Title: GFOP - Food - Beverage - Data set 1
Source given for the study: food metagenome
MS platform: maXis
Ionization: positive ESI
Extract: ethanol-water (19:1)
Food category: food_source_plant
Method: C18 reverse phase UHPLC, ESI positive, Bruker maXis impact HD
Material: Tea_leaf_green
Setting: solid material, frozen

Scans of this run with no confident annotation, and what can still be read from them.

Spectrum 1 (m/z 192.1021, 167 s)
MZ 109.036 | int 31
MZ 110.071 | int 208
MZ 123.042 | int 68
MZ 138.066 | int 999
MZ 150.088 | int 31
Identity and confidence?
Tentative composition C11H14NO2+. This scan alone may not settle the call.

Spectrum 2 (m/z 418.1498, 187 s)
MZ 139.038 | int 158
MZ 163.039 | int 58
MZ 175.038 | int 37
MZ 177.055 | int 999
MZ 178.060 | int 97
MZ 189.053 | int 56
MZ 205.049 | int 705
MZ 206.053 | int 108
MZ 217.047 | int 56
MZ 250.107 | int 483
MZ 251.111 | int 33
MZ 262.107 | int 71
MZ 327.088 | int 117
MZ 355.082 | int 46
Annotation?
[M+H]+ of C21H23NO8, probably CCN1C(=O)CCC1c1c(O)cc(O)c2c1OC(c1cc(O)c(O)c(O)c1)C(O)C2. Class: Flavonoids.
Peaks:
  163.039: C9H7O3+
  177.055: C10H9O3+
  250.107: C13H16NO4+
  262.107: C14H16NO4+
  327.088: C18H15O6+
  355.082: C19H15O7+
Chance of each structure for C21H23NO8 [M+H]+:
  CCN1C(=O)CCC1c1c(O)cc(O)c2c1OC(c1cc(O)c(O)c(O)c1)C(O)C2 0.70
  something else 0.30

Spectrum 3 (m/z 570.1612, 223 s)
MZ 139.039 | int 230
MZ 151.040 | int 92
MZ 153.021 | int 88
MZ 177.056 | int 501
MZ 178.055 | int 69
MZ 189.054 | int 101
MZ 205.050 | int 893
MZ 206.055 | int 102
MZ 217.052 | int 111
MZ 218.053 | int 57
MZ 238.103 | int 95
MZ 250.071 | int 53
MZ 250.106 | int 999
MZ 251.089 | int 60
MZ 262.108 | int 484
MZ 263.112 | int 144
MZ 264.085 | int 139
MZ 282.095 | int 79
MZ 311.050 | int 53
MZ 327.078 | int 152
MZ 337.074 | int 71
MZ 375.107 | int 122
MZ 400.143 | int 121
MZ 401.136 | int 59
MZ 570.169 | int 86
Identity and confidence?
[M+H]+ of C28H27NO12, probably Purines V-VIII gallate, CCN1C(=O)CCC1c1c(O)cc(O)c2c1OC(c1cc(O)c(O)c(O)c1)C(OC(=O)c1cc(O)c(O)c(O)c1)C2.

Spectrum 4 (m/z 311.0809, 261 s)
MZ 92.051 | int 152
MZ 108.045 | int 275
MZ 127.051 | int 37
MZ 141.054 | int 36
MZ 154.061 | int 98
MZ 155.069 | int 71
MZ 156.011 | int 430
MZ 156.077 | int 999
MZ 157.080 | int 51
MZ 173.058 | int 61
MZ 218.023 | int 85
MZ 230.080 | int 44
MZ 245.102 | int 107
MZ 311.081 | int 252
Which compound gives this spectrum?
[M+H]+ of C12H14N4O4S, probably Sulfadimethoxine, COc1cc(NS(=O)(=O)c2ccc(N)cc2)nc(OC)n1. Class: Benzene and substituted derivatives.
Peaks:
  108.045: C6H6NO+
  154.061: C6H8N3O2+ from *Nc1cc(OC)nc(OC)n1
  156.011: C6H6NO2S+ from *S(=O)(=O)c1ccc(N)cc1
  156.077: C6H10N3O2+ from *Nc1cc(OC)nc(OC)n1
  218.023: C6H8N3O4S+ from *S(=O)(=O)Nc1cc(OC)nc(OC)n1
  311.081: precursor
Chance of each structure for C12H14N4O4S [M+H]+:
  Sulfadimethoxine, COc1cc(NS(=O)(=O)c2ccc(N)cc2)nc(OC)n1 0.79
  sulphamoprine, COc1cc(OC)nc(NS(=O)(=O)c2ccc(N)cc2)n1 0.09
  Sulfadoxine, COc1ncnc(NS(=O)(=O)c2ccc(N)cc2)c1OC 0.05
  something else 0.07

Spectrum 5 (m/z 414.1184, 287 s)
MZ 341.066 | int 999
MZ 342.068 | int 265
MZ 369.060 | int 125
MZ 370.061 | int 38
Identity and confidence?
Tentative composition C21H20NO8+. Another ion of the same compound would help confirm this.
Peaks:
  341.066: C18H13O7+
  369.060: C19H13O8+

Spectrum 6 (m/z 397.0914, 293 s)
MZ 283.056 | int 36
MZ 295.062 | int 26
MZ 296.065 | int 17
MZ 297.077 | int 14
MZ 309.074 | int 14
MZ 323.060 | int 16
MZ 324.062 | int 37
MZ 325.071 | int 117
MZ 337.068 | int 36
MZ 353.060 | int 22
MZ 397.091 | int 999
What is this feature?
Ranked ion formulas (unconfirmed): C18H17F3N2O3P+, score 0.11.

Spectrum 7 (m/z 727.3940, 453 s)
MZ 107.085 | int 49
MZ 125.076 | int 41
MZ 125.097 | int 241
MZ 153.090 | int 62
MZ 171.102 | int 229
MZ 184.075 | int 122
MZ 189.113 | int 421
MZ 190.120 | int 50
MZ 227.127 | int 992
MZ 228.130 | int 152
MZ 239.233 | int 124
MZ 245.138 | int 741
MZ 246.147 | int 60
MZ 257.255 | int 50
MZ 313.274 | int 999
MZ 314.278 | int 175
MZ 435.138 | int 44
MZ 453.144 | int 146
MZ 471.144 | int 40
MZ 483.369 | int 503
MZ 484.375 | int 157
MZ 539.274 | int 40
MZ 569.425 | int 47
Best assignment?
A weak lead: SQDG 25:1;O2, C34H62O14S, [M+H]+.
Peaks:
  107.085: C8H11+
  125.097: C8H13O+
  153.090: C9H13O2+
  171.102: C9H15O3+
  189.113: C9H17O4+
  227.127: C12H19O4+
  245.138: C12H21O5+
  313.274: C19H37O3+
  453.144: C18H29O11S+
  483.369: C28H51O6+

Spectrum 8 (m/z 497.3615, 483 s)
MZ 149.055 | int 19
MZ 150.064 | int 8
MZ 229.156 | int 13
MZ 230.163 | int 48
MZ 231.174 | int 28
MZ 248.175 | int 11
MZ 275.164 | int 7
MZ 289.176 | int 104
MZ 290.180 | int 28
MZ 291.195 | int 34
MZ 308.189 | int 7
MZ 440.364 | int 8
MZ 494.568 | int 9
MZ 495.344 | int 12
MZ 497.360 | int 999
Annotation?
Tentative composition C30H50NaO4+. Another ion of the same compound would help confirm this.

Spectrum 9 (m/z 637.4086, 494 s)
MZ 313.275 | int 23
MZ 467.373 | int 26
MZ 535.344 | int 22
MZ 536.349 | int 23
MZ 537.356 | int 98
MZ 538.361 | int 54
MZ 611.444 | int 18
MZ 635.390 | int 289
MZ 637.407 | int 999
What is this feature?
C37H58NaO7+; most likely C37H58O7 as [M+Na]+. No structure assigned.

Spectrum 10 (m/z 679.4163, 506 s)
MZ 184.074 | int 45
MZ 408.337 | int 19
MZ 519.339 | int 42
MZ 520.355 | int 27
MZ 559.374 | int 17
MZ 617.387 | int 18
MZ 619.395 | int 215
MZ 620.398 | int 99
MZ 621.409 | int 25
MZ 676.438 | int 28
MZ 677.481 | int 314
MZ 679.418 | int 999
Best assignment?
Tentative composition C39H60NaO8+.

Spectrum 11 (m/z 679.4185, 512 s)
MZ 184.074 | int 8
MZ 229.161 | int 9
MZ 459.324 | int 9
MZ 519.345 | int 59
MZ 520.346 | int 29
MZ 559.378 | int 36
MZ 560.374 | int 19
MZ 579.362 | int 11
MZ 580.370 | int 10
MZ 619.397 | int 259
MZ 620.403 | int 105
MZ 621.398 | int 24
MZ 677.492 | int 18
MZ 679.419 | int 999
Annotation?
Tentative composition C39H60NaO8+.
Peaks:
  619.397: C37H56NaO6+
  679.419: precursor

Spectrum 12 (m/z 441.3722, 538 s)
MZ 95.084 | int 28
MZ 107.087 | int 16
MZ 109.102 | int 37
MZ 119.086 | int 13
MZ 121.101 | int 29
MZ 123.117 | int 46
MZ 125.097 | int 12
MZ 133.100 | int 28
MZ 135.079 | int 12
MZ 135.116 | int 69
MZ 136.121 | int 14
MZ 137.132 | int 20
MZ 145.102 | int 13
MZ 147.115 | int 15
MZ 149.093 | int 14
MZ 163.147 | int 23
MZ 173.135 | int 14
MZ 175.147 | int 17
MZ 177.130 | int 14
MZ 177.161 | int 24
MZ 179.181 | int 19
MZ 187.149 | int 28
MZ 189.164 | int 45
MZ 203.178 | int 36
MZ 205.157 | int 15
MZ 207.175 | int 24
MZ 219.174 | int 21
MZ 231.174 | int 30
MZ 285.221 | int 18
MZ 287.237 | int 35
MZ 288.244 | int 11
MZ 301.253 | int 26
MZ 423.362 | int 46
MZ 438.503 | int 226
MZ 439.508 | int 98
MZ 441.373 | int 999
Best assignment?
C30H49O2+; most likely C30H48O2 as [M+H]+. No structure assigned.

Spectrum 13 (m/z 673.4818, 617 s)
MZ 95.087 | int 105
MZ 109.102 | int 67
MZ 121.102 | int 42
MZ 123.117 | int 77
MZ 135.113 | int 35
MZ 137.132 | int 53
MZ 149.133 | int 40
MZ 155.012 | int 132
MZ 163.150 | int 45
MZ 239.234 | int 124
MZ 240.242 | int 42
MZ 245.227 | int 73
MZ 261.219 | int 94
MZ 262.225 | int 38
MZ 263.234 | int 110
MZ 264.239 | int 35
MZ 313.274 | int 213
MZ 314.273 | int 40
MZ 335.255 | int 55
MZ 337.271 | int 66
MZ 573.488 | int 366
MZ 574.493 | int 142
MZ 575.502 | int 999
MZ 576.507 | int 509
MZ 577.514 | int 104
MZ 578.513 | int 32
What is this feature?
Small ions: 123.117 C9H15+, 109.102 C8H13+.

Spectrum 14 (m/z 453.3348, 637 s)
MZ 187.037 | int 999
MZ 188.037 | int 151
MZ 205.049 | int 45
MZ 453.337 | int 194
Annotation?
Tentative composition C28H46NaO3+.
Peaks:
  187.037: C9H8NaO3+
  453.337: precursor
Chance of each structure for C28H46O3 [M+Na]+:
  Cc1c(O)cc2c(c1C=O)OC(C)(CCCC(C)CCCC(C)CCCC(C)C)CC2 0.11
  Cc1cc(O)c(C=O)c2c1OC(C)(CCCC(C)CCCC(C)CCCC(C)C)CC2 0.10
  CC(=O)c1c(O)ccc2c1OC(C)(CCCC(C)CCCC(C)CCCC(C)C)CC2 0.06
  CC(=O)c1cc2c(cc1O)OC(C)(CCCC(C)CCCC(C)CCCC(C)C)CC2 0.04
  something else 0.69

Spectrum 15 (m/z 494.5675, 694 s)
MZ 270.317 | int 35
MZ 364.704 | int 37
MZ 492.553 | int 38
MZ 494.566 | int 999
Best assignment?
Tentative composition C34H72N+.

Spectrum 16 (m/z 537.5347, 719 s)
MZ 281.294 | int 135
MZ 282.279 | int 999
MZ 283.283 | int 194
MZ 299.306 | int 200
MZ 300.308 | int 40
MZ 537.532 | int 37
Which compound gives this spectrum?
Tentatively N-[2-(hexadecanoylamino)ethyl]hexadecanamide, CCCCCCCCCCCCCCCC(=O)NCCNC(=O)CCCCCCCCCCCCCCC or a related isomer (C34H68N2O2, [M+H]+). Class: Fatty Acyls.
Peaks:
  281.294: C18H37N2+
  282.279: C18H36NO+
  299.306: C18H39N2O+
  537.532: precursor
Chance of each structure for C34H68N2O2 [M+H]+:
  N-[2-(hexadecanoylamino)ethyl]hexadecanamide, CCCCCCCCCCCCCCCC(=O)NCCNC(=O)CCCCCCCCCCCCCCC 0.68
  something else 0.32
